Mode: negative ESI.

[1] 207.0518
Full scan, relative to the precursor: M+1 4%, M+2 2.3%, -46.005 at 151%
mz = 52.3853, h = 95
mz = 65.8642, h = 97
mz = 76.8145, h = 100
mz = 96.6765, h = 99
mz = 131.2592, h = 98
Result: Composition C7H11O7-; not identified further. This scan alone may not settle the call. Much of the strong signal is not assigned to this ion. RT 2.3 min. Energy setting: 30.

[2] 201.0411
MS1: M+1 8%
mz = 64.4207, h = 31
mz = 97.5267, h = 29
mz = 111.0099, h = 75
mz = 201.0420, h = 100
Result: Composition C8H9O6-; not identified further. This scan alone may not settle the call. Confidence 0.97. RT 2.3 min. Energy setting: 30.
Candidates for C8H10O6 [M-H]-, with the chance of each: 3-ethoxycarbonylpent-2-enedioic acid, CCOC(=O)C(=CC(=O)O)CC(=O)O, p=0.12; Ethyl aconitate, CCOC(=O)C=C(CC(=O)O)C(=O)O, p=0.06; C=C(CC(=O)OC1OC1CO)C(=O)O, p=0.04; none of these, p=0.78
Peak assignments: 201.0420 = C8H9O6- (precursor); 111.0099 = C5H3O3-

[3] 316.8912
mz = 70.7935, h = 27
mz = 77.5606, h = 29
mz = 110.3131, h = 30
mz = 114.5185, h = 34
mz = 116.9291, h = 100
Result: Likely inorganic or metal-containing ion. This scan alone may not settle the call. Confidence 0.78. RT 2.3 min. Energy setting: 30.

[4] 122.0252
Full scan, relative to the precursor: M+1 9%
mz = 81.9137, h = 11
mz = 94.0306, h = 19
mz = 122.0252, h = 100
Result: Likely formula C6H5NO2 ([M-H]-, ion C6H4NO2-). This scan alone may not settle the call. Confidence 0.79. RT 2.2 min. Energy setting: 30.
Candidates for C6H5NO2 [M-H]-, with the chance of each: 5-iminocyclohex-3-ene-1,2-dione, N=C1C=CC(=O)C(=O)C1, p=0.14; 5-hydroxypyridine-2-carbaldehyde, O=Cc1ccc(O)cn1, p=0.03; none of these, p=0.83
Peak assignments: 122.0252 = C6H4NO2- (precursor); 94.0306 = C5H4NO-

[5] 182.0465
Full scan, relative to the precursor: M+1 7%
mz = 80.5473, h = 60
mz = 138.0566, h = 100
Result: Likely formula C8H9NO4 ([M-H]-, ion C8H8NO4-). This scan alone may not settle the call. Confidence 0.86. RT 2.2 min. Energy setting: 30.
Candidates for C8H9NO4 [M-H]-, with the chance of each: Dihydroxyphenylglycine, NC(C(=O)O)c1cc(O)cc(O)c1, p=0.30; none of these, p=0.70
Peak assignments: 138.0566 = C7H8NO2-

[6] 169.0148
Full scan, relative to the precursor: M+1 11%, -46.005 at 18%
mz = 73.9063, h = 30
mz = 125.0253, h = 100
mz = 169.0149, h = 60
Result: Composition C7H5O5-; not identified further. This scan alone may not settle the call. Confidence 0.98. RT 2.3 min. Energy setting: 30.
Peak assignments: 169.0149 = C7H5O5- (precursor); 125.0253 = C6H5O3-

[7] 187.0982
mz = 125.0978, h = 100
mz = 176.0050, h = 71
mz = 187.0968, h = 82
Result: Likely formula C9H16O4 ([M-H]-, ion C9H15O4-). This scan alone may not settle the call. Confidence 0.73. The spectrum may be mixed. RT 2.3 min. Energy setting: 30.
Candidates for C9H16O4 [M-H]-, with the chance of each: Azelaic acid, O=C(O)CCCCCCCC(=O)O, p=0.37; none of these, p=0.63
Peak assignments: 187.0968 = C9H15O4- (precursor); 125.0978 = C8H13O-

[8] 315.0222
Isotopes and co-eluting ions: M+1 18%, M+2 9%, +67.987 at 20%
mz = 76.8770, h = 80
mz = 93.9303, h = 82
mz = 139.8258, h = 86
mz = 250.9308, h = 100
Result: Likely inorganic or metal-containing ion. Confidence 0.65. RT 2.2 min. Energy setting: 30.

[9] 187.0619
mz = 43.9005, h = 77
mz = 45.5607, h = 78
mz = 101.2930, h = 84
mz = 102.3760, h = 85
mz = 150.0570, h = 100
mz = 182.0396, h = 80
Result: Best ion formula, uncertain: C8H11O5-. This scan alone may not settle the call. Much of the strong signal is not assigned to this ion. The spectrum may be mixed. RT 2.2 min. Energy setting: 30.

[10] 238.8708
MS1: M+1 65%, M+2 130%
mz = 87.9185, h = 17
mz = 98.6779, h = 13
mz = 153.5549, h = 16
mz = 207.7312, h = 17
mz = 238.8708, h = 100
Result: Likely inorganic or metal-containing ion. This scan alone may not settle the call. Confidence 0.78. RT 2.2 min. Energy setting: 30.

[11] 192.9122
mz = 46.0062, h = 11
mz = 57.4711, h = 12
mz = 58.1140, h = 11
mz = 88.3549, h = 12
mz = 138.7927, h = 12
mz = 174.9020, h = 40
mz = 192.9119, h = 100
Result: Likely inorganic or metal-containing ion. This scan alone may not settle the call. Confidence 0.78. RT 2.3 min. Energy setting: 30.

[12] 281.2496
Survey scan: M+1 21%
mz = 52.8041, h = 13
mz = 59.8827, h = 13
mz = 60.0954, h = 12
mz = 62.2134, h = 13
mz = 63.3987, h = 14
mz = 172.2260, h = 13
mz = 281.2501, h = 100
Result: Composition C18H33O2-; not identified further. This scan alone may not settle the call. RT 2.3 min. Energy setting: 30.

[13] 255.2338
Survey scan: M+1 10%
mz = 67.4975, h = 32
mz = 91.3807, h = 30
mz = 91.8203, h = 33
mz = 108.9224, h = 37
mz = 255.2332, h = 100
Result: Best ion formula, uncertain: C16H31O2-. This scan alone may not settle the call. Much of the strong signal is not assigned to this ion. RT 2.2 min. Energy setting: 30.

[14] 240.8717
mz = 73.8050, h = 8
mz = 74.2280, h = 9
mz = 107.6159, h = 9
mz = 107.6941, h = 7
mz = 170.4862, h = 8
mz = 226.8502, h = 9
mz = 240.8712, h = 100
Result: Likely inorganic or metal-containing ion. This scan alone may not settle the call. Confidence 0.78. RT 2.2 min. Energy setting: 30.

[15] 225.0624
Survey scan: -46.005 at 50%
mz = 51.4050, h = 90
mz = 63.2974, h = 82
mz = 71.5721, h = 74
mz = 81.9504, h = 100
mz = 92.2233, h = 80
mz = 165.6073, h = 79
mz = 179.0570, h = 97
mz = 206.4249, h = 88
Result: Composition C7H13O8-; not identified further. This scan alone may not settle the call. Much of the strong signal is not assigned to this ion. RT 2.3 min. Energy setting: 30.

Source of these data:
Mass spectrometer: Thermo Orbitrap Exploris 120
Group: thermophile
Strain: isolate BR2
Material: sterilized milk culture
Method: negative ion mode
Treatment: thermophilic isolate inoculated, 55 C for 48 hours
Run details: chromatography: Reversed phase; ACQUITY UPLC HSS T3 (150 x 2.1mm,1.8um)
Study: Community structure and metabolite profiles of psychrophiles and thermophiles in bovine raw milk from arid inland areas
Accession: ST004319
